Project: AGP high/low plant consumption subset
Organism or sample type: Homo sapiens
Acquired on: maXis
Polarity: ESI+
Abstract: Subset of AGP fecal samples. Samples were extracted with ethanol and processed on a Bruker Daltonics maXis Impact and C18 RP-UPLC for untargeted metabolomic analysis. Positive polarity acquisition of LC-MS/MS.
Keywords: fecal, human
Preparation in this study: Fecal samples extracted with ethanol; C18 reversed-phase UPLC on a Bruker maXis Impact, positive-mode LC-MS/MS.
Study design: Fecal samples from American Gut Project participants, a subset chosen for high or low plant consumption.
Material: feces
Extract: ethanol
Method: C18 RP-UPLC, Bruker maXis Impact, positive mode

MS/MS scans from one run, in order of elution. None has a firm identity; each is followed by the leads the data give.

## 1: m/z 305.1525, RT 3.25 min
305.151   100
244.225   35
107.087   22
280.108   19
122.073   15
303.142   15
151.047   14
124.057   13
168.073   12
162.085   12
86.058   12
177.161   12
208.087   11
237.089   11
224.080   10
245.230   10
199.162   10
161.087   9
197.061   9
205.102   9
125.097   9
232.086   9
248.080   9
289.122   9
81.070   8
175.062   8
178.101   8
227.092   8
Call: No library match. No formula scored well. Losses from the precursor: C5H8 to 237.089. Fragments with one fitting formula: 81.070 C6H9+.

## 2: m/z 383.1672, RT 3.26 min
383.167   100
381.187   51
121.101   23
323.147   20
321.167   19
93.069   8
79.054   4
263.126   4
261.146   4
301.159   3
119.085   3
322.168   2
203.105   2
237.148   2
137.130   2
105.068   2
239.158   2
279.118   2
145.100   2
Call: Peaks explained: 323.147 C17H23O6+, 121.101 C9H13+. Ion C17H28NaO8+, likely [M+Na]+ of C17H28O8; structure open. Likely class: Carboxylic acids and derivatives. Estimated probability 0.96.
Chance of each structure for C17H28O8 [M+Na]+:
4,6,8-triacetyloxynonan-2-yl acetate, CC(=O)OC(C)CC(CC(CC(C)OC(C)=O)OC(C)=O)OC(C)=O, p=25%
[5-acetyloxy-3,3-bis(2-acetyloxyethyl)pentyl] acetate, CC(=O)OCCC(CCOC(C)=O)(CCOC(C)=O)CCOC(C)=O, p=23%
[(2R,3R,4R,5S)-3,4,5-triacetyloxynonan-2-yl] acetate, CCCCC(OC(C)=O)C(OC(C)=O)C(OC(C)=O)C(C)OC(C)=O, p=8%
something else, p=44%

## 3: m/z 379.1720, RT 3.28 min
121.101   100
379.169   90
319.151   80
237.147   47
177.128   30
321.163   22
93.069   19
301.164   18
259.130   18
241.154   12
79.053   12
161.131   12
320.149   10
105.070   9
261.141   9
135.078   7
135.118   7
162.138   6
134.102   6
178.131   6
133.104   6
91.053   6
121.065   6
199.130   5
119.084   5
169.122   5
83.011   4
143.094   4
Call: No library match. No formula scored well. Losses from the precursor: C2H4O2 to 319.151. Fragments with one fitting formula: 121.101 C9H13+, 121.065 C8H9O+, 93.069 C7H9+.

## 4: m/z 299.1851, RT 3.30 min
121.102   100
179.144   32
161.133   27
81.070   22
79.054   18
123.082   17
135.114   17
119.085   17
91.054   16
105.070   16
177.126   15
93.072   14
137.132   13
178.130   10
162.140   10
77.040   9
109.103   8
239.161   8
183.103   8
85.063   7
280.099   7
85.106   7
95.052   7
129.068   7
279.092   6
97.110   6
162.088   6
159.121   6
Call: Fragment formulas: 179.144 C12H19O+, 81.070 C6H9+, 79.054 C6H7+. Best ion formula, uncertain: C16H27O5+.

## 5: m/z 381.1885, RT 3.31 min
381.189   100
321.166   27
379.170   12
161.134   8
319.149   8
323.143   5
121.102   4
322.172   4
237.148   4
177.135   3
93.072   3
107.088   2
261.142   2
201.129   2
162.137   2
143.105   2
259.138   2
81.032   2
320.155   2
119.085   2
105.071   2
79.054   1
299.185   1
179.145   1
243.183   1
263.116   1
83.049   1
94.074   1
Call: Best ion formula, uncertain: C18H30NaO7+. This scan alone may not settle the call.

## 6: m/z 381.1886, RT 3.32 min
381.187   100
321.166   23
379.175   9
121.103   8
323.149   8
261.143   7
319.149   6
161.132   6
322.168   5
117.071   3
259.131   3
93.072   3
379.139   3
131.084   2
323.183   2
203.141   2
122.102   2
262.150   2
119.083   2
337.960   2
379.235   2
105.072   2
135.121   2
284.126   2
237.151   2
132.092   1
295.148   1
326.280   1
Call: Best ion formula, uncertain: C18H30NaO7+. This scan alone may not settle the call.

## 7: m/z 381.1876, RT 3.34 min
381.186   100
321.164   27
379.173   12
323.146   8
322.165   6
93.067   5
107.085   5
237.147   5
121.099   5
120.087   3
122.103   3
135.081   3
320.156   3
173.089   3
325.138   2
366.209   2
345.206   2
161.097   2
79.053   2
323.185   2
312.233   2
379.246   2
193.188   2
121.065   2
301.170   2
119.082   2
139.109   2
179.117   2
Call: Fragments: 323.185 C18H27O5+, 323.146 C15H24NaO6+, 237.147 C14H21O3+, 121.065 C8H9O+, 107.085 C8H11+, 79.053 C6H7+. Best ion formula, uncertain: C18H30NaO7+.

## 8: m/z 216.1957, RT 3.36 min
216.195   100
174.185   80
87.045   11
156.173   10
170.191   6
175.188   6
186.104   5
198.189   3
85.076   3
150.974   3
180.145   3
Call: Ion formula C12H26NO2+; adduct and structure open. This scan alone may not settle the call. Estimated probability 0.92.

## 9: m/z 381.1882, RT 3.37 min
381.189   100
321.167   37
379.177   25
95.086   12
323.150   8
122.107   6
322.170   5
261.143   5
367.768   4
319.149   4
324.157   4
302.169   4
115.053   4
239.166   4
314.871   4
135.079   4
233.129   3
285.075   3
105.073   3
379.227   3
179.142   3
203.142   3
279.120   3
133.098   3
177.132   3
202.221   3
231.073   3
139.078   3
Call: Fragment formulas: 321.167 C16H26NaO5+, 179.142 C12H19O+, 95.086 C7H11+. Best ion formula, uncertain: C18H30NaO7+.

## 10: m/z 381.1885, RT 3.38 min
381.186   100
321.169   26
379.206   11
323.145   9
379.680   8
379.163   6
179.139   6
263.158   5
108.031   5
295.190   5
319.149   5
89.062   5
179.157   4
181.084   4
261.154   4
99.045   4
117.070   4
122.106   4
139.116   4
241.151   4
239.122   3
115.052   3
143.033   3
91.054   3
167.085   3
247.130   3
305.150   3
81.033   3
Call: Fragment formulas: 323.145 C15H24NaO6+, 321.169 C18H25O5+, 295.190 C17H27O4+, 181.084 C8H14NaO3+. Best ion formula, uncertain: C18H30NaO7+.

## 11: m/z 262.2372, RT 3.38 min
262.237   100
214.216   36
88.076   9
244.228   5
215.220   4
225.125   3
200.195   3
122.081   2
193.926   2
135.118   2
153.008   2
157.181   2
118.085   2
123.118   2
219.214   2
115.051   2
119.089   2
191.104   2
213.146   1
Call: Ion C14H32NO3+, likely [M+H]+ of C14H31NO3; structure open. This scan alone may not settle the call. Estimated probability 0.80.

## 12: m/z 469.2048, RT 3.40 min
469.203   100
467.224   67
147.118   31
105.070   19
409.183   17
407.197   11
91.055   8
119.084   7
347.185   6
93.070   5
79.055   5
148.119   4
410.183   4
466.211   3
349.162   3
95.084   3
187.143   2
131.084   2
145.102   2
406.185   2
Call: Ion formula C21H34NaO10+; adduct and structure open. This ion alone may not settle the call.

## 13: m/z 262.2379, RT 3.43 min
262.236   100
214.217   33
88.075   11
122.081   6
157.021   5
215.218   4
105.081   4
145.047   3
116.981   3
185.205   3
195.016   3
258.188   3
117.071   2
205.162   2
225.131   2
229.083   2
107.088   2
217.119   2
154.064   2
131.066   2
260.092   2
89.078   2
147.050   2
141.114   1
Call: Best ion formula, uncertain: C14H32NO3+. This scan alone may not settle the call.

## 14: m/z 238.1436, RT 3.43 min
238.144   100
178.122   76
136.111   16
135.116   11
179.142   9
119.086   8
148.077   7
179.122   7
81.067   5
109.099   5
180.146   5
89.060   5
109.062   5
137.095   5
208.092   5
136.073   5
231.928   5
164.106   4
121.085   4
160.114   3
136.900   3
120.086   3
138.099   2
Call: Ion C13H20NO3+, likely [M+H]+ of C13H19NO3; structure open. This scan alone may not settle the call. Estimated probability 0.82.

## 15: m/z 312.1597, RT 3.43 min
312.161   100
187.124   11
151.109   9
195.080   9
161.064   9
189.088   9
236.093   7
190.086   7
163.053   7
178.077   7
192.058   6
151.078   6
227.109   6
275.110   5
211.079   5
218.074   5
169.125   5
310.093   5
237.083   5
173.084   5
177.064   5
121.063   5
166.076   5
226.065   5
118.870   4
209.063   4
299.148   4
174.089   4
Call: Fragments: 195.080 C14H11O+, 190.086 C11H12NO2+. Best ion formula, uncertain: C19H22NO3+.

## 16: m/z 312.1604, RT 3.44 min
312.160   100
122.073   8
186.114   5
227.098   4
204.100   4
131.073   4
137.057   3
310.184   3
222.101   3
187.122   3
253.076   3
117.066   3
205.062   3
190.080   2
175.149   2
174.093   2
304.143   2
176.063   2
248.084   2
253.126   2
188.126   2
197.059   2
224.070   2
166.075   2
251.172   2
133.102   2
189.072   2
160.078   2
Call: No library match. No formula scored well. Fragments with one fitting formula: 117.066 C4H9N2O2+.

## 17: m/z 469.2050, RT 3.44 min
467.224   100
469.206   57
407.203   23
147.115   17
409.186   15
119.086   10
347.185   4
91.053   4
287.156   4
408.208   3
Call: Best ion formula, uncertain: C21H34NaO10+. This ion alone may not settle the call.

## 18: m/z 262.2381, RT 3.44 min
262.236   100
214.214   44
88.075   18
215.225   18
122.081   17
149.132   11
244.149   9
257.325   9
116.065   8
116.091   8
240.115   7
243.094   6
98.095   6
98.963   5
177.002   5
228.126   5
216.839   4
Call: Best ion formula, uncertain: C14H32NO3+. This scan alone may not settle the call.

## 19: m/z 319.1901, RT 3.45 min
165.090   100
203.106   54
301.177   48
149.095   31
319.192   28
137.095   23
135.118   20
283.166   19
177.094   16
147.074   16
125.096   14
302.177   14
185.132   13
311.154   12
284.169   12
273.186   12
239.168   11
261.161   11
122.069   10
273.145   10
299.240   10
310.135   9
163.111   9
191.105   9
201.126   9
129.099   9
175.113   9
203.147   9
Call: Ion C19H27O4+, likely [M+H]+ of C19H26O4; structure open. Estimated probability 0.76.
